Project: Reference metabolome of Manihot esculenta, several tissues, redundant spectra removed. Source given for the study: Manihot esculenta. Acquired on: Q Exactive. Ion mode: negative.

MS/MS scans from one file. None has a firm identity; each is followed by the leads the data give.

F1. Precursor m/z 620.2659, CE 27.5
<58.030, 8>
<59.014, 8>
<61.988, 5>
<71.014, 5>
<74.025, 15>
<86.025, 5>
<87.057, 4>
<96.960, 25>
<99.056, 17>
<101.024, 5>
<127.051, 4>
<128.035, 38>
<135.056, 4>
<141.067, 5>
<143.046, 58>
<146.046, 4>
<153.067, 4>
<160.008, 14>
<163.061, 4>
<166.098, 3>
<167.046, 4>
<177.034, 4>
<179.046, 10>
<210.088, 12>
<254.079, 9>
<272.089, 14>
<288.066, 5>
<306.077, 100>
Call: By mass alone: 143.046 C5H7N2O3-, 128.035 C5H6NO3-, 101.024 C4H5O3-, 99.056 C4H7N2O-, 86.025 C3H4NO2-, 74.025 C2H4NO2-, 59.014 C2H3O2-, 58.030 C2H4NO-.

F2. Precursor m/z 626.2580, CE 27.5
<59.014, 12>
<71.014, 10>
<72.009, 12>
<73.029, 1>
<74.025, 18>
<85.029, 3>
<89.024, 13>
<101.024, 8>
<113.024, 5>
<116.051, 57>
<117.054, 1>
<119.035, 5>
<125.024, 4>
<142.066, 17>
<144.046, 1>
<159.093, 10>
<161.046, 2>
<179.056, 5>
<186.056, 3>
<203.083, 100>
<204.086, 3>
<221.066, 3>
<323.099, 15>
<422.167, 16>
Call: By mass alone: 159.093 C10H11N2-, 142.066 C10H8N-, 119.035 C4H7O4-, 116.051 C8H6N-, 113.024 C5H5O3-, 101.024 C4H5O3-, 89.024 C3H5O3-, 74.025 C2H4NO2-, 72.009 C2H2NO2-, 71.014 C3H3O2-, 59.014 C2H3O2-. Possible markers: 74.025 (glycinate). Tentative formulas, best first: C29H36N7O9- (score 0.12, explains 100%).

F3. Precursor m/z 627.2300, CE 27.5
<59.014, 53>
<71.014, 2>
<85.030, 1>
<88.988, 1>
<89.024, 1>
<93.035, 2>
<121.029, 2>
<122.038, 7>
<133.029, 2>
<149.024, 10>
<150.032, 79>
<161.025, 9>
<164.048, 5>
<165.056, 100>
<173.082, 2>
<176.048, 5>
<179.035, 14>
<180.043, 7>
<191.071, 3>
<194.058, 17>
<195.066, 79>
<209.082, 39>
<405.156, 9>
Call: Tentatively Citrusin B, COc1cc(C(O)C(CO)Oc2c(OC)cc(C=CCO)cc2OC)ccc1OC1OC(CO)C(O)C(O)C1O or a related isomer (C27H36O13, [M+CH3COO]-). Class: Lignan glycosides. Confidence 0.52.
Fragment ions: 59.014 C2H3O2-; 149.024 C8H5O3-; 150.032 C8H6O3-•; 161.025 C9H5O3-; 165.056 C9H9O3-; 179.035 C9H7O4-; 194.058 C10H10O4-•; 195.066 C10H11O4-; 209.082 C11H13O4-; 405.156 C21H25O8-
Possible structures for C27H36O13 [M+CH3COO]- (probability): Citrusin B, COc1cc(C(O)C(CO)Oc2c(OC)cc(C=CCO)cc2OC)ccc1OC1OC(CO)C(O)C(O)C1O (38%); something else (62%)

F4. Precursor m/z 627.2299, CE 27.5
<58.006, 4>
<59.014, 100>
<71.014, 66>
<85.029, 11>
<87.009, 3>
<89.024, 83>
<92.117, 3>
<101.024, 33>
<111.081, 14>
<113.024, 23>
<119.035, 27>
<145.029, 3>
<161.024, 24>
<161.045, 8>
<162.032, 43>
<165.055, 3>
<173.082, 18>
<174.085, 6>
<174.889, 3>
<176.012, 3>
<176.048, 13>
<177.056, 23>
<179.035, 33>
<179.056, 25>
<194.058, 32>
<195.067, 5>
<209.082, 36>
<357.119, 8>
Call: Likely formula C28H38O13 ([M+HCOO]-, ion C29H39O15-). Confidence 0.79.
Fragment ions: 59.014 C2H3O2-; 71.014 C3H3O2-; 85.029 C4H5O2-; 89.024 C3H5O3-; 101.024 C4H5O3-; 111.081 C7H11O-; 113.024 C5H5O3-; 119.035 C4H7O4-; 161.024 C9H5O3-; 161.045 C6H9O5-; 162.032 C9H6O3-•; 173.082 C8H13O4-; 176.048 C10H8O3-•; 177.056 C10H9O3-; 179.035 C9H7O4-; 179.056 C6H11O6-; 194.058 C10H10O4-•; 195.067 C10H11O4-; 209.082 C11H13O4-; 357.119 C16H21O9-
Possible structures for C28H38O13 [M+HCOO]- (probability): COc1cc(C(OC2OC(CO)C(O)C(O)C2O)C(C)Oc2c(OC)cc(C=CCO)cc2OC)cc(OC)c1O (in silico) (10%); something else (90%)

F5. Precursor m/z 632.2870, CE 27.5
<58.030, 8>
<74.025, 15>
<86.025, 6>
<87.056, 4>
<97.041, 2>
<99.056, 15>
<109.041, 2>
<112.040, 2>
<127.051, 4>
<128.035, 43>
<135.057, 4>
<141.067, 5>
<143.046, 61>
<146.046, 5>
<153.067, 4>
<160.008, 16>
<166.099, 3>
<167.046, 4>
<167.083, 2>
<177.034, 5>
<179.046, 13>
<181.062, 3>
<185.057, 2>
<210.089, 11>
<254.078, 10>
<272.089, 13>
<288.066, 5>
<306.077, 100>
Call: By mass alone: 143.046 C5H7N2O3-, 128.035 C5H6NO3-, 99.056 C4H7N2O-, 86.025 C3H4NO2-, 74.025 C2H4NO2-, 58.030 C2H4NO-.

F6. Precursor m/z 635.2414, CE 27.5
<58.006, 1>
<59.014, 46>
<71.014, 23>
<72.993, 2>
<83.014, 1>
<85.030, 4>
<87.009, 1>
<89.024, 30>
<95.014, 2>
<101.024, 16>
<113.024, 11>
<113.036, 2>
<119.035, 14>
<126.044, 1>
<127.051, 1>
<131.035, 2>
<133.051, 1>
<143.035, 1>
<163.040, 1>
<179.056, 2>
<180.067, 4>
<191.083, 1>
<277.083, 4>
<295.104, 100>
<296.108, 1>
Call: By mass alone: 119.035 C4H7O4-, 113.024 C5H5O3-, 101.024 C4H5O3-, 89.024 C3H5O3-, 71.014 C3H3O2-, 59.014 C2H3O2-. Possible markers: 89.024 (lactate). Tentative formulas, best first: C25H39N4O15- (score 0.23, explains 98%).

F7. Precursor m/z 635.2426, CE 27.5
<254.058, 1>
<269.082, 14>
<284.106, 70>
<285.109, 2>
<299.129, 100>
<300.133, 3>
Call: Tentative formulas, best first: C34H39N2O8S- (score 0.22, explains 100%).

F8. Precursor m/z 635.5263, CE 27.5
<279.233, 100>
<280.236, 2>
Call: Tentative composition C39H71O6-. Confidence 0.54.
Fragment ions: 279.233 C18H31O2-

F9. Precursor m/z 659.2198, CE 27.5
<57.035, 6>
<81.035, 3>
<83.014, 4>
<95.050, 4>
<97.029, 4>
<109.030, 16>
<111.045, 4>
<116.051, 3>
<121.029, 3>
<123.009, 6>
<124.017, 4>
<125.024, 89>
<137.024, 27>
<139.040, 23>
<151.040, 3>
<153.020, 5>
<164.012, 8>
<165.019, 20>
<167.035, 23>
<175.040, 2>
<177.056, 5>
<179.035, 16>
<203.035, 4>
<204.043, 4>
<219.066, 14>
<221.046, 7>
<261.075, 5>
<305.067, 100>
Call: Tentative formulas, best first: C29H39O17- (score 0.84, explains 100%); C40H36O7P- (score 0.10, explains 100%). Under C29H39O17-: fragments: 305.067 C15H13O7-, 261.075 C14H13O5-, 221.046 C11H9O5-, 219.066 C12H11O4-, 179.035 C9H7O4-, 177.056 C10H9O3-, 167.035 C8H7O4-, 165.019 C8H5O4-, 153.020 C7H5O4-, 139.040 C7H7O3-, 137.024 C7H5O3-, 125.024 C6H5O3-, 111.045 C6H7O2-, 109.030 C6H5O2-, 97.029 C5H5O2-, 57.035 C3H5O-.

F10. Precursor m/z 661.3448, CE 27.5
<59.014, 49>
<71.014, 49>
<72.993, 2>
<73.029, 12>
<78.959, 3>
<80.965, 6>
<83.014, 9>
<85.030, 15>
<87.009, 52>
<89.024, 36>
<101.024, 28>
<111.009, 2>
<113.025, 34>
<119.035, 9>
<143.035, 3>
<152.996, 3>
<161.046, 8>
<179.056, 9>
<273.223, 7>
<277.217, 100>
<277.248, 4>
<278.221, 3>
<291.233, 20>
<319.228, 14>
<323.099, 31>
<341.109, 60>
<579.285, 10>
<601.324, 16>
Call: Likely formula C30H50O12 ([M+CH3COO]-, ion C32H53O14-). Confidence 0.88.
Fragment ions: 59.014 C2H3O2-; 71.014 C3H3O2-; 73.029 C3H5O2-; 83.014 C4H3O2-; 85.030 C4H5O2-; 87.009 C3H3O3-; 89.024 C3H5O3-; 101.024 C4H5O3-; 113.025 C5H5O3-; 119.035 C4H7O4-; 161.046 C6H9O5-; 179.056 C6H11O6-; 277.217 C18H29O2-; 291.233 C19H31O2-; 319.228 C20H31O3-; 323.099 C12H19O10-; 341.109 C12H21O11-; 601.324 C30H49O12- (loss of C2H4O2)
Possible structures for C30H50O12 [M+CH3COO]- (probability): CCC=CCC=CCC=CCCCCCCCC(=O)OCC1OC(OC2(CO)OC(CO)C(O)C2O)C(O)C(O)C1O (20%); CCC=CCC=CCC=CCCCCCCCC(=O)OCC1OC(OC2OC(CO)C(O)C(O)C2O)C(O)C(O)C1O (in silico) (4%); CCC=CCC=CCC=CCCCCCCCC(=O)OCC1(OC2OC(CO)C(O)C(O)C2O)OC(CO)C(O)C1O (3%); something else (73%)

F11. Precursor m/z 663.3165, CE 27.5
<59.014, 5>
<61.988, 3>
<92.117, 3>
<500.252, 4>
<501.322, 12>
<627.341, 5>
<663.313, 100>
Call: Tentative composition C33H48ClN4O8-. Confidence 0.74.
Fragment ions: 59.014 C2H3O2-; 500.252 C24H39ClN3O6-; 627.341 C33H47N4O8- (loss of HCl); 663.313 C33H48ClN4O8- precursor

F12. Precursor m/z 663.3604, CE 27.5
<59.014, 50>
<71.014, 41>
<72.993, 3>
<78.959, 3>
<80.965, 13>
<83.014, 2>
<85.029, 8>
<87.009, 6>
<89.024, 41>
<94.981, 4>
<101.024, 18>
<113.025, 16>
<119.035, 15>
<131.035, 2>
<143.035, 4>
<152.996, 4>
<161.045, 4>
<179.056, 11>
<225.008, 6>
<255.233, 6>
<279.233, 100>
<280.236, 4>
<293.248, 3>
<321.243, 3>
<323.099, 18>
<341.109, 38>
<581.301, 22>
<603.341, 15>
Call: Tentatively CCCCCC=CCC=CCCCCCCCC(=O)OCC1OC(OC2OC(CO)C(O)C(O)C2O)C(O)C(O)C1O or a related isomer (C30H52O12, [M+CH3COO]-). Confidence 0.51.
Fragment ions: 59.014 C2H3O2-; 71.014 C3H3O2-; 85.029 C4H5O2-; 87.009 C3H3O3-; 89.024 C3H5O3-; 101.024 C4H5O3-; 113.025 C5H5O3-; 119.035 C4H7O4-; 161.045 C6H9O5-; 179.056 C6H11O6-; 255.233 C16H31O2-; 279.233 C18H31O2-; 323.099 C12H19O10-; 341.109 C12H21O11-
Possible structures for C30H52O12 [M+CH3COO]- (probability): CCCCCC=CCC=CCCCCCCCC(=O)OCC1OC(OC2(CO)OC(CO)C(O)C2O)C(O)C(O)C1O (20%); CCCCCC=CCC=CCCCCCCCC(=O)OCC1OC(OC2OC(CO)C(O)C(O)C2O)C(O)C(O)C1O (8%); CCCCCC=CCC=CCCCCCCCC(=O)OCC1OC(CO)(OC2OC(CO)C(O)C(O)C2O)C(O)C1O (5%); CCCCCC=CCC=CCCCCCCCC(=O)OCC1(OC2OC(CO)C(O)C(O)C2O)OC(CO)C(O)C1O (4%); something else (63%)

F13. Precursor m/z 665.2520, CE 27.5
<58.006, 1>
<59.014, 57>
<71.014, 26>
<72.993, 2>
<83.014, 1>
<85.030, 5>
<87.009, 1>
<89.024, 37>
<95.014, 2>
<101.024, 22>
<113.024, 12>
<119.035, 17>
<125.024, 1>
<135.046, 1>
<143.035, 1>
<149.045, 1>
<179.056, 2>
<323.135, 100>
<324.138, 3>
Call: By mass alone: 119.035 C4H7O4-, 113.024 C5H5O3-, 101.024 C4H5O3-, 89.024 C3H5O3-, 71.014 C3H3O2-, 59.014 C2H3O2-. Possible markers: 89.024 (lactate). Tentative formulas, best first: C25H45O20- (score 0.42, explains 95%); C26H41N4O16- (score 0.39, explains 98%).

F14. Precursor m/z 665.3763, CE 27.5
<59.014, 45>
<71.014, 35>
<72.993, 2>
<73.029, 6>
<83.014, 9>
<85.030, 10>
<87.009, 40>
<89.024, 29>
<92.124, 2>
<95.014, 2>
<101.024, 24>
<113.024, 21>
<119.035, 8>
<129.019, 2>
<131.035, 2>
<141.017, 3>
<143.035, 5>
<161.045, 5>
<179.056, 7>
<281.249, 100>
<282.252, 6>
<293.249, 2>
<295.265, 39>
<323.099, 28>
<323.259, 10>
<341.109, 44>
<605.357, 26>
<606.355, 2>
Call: Tentative composition C32H57O14-. Confidence 0.70.
Fragment ions: 59.014 C2H3O2-; 71.014 C3H3O2-; 73.029 C3H5O2-; 83.014 C4H3O2-; 85.030 C4H5O2-; 87.009 C3H3O3-; 89.024 C3H5O3-; 101.024 C4H5O3-; 113.024 C5H5O3-; 119.035 C4H7O4-; 143.035 C6H7O4-; 161.045 C6H9O5-; 179.056 C6H11O6-; 281.249 C18H33O2-; 295.265 C19H35O2-; 323.099 C12H19O10-; 323.259 C20H35O3-; 341.109 C12H21O11-
Possible structures for C30H54O12 [M+CH3COO]- (probability): CCCCCCCCC=CCCCCCCCC(=O)OCC1OC(OC2(CO)OC(CO)C(O)C2O)C(O)C(O)C1O (7%); CCCCCCCCC=CCCCCCCCC(=O)OCC1OC(OC2OC(CO)C(O)C(O)C2O)C(O)C(O)C1O (5%); CCCCCCCCC=CCCCCCCCC(=O)OCC1OC(CO)(OC2OC(CO)C(O)C(O)C2O)C(O)C1O (3%); CCCCCCCCC=CCCCCCCCC(=O)OCC1(OC2OC(CO)C(O)C(O)C2O)OC(CO)C(O)C1O (3%); something else (82%)

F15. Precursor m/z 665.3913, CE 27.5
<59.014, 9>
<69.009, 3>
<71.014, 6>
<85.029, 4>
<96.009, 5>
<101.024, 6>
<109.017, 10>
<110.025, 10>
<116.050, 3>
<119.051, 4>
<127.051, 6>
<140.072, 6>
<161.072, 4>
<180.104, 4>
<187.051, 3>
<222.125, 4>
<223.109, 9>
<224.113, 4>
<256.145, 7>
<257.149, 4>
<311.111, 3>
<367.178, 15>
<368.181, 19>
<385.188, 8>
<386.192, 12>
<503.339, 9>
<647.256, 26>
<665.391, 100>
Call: Losses from the precursor: C6H10O5 to 503.339. By mass alone: 140.072 C7H10NO2-, 127.051 C5H7N2O2-, 116.050 C8H6N-, 110.025 C5H4NO2-, 101.024 C4H5O3-, 96.009 C4H2NO2-, 85.029 C4H5O2-, 71.014 C3H3O2-, 69.009 C2HN2O-, 59.014 C2H3O2-.

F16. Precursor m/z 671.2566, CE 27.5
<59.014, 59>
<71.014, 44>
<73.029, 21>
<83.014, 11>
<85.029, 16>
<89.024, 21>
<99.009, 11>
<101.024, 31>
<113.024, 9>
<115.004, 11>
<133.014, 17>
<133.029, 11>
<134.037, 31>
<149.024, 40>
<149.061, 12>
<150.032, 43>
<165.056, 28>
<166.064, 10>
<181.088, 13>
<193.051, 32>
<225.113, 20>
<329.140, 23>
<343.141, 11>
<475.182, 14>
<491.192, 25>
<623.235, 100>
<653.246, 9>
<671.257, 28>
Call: Losses from the precursor: C6H12O6 to 491.192. By mass alone: 115.004 C4H3O4-, 113.024 C5H5O3-, 101.024 C4H5O3-, 99.009 C4H3O3-, 89.024 C3H5O3-, 85.029 C4H5O2-, 83.014 C4H3O2-, 73.029 C3H5O2-, 71.014 C3H3O2-, 59.014 C2H3O2-. Possible markers: 89.024 (lactate).

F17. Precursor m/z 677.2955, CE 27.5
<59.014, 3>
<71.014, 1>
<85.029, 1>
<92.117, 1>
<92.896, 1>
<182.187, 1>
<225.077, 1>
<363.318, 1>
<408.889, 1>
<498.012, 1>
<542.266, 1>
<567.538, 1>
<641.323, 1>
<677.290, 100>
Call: By mass alone: 85.029 C4H5O2-, 71.014 C3H3O2-, 59.014 C2H3O2-.

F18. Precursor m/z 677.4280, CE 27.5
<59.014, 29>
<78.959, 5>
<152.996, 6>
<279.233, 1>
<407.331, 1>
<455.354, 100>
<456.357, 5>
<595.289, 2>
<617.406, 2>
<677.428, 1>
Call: Likely CC1(C)CCC2(C(=O)OC3OC(CO)C(O)C(O)C3O)CCC3(C)C(=CCC4C5(C)CCC(O)C(C)(C)C5CCC43C)C2C1 or a close isomer (C36H58O8, [M+CH3COO]-). Confidence 0.72.
Fragment ions: 59.014 C2H3O2-; 455.354 C30H47O3-; 677.428 C38H61O10- precursor
Possible structures for C36H58O8 [M+CH3COO]- (probability): CC1(C)CCC2(C(=O)OC3OC(CO)C(O)C(O)C3O)CCC3(C)C(=CCC4C5(C)CCC(O)C(C)(C)C5CCC43C)C2C1 (26%); CC1CCC2(C(=O)OC3OC(CO)C(O)C(O)C3O)CCC3(C)C(=CCC4C5(C)CCC(O)C(C)(C)C5CCC43C)C2C1C (5%); something else (69%)

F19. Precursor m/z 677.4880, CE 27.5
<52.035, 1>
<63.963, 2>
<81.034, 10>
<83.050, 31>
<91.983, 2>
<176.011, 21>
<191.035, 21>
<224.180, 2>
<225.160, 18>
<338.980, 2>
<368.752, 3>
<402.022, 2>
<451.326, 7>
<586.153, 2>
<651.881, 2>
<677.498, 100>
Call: By mass alone: 83.050 C5H7O-, 81.034 C5H5O-. Tentative formulas, best first: C35H70N2O8P- (score 0.42, explains 69%).
